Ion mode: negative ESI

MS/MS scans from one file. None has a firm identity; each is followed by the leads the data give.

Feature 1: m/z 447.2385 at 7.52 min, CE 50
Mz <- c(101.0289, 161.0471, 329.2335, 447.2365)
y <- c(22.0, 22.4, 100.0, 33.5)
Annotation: Ion formula probably C25H35O7-.

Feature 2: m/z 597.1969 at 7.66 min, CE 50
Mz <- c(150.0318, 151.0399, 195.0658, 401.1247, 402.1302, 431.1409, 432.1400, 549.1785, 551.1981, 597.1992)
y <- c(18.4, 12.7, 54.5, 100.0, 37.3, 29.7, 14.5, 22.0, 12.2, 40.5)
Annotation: Ion C31H33O12-, likely [M-H]- of C31H34O12; structure open.
Peaks: 597.1992 = C31H33O12- precursor | 401.1247 = C21H21O8- (loss of C10H12O4) | 195.0658 = C10H11O4- | 151.0399 = C8H7O3- | 150.0318 = C8H6O3-•

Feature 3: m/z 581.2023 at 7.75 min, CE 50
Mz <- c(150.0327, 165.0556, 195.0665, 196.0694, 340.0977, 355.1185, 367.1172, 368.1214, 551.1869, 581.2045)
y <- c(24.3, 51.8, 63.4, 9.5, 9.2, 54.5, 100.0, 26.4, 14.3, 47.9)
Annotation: Ion C31H33O11-, likely [M-H]- of C31H34O11; structure open. Class: 2-arylbenzofuran flavonoids.
Possible structures for C31H34O11 [M-H]- (probability): buddlenol A, COc1cc(C(O)C(CO)Oc2c(OC)cc(C3Oc4c(OC)cc(C=CC=O)cc4C3CO)cc2OC)ccc1O: 0.44 | none of these: 0.56
Peaks: 581.2045 = C31H33O11- precursor | 355.1185 = C20H19O6- | 195.0665 = C10H11O4- | 165.0556 = C9H9O3- | 150.0327 = C8H6O3-•
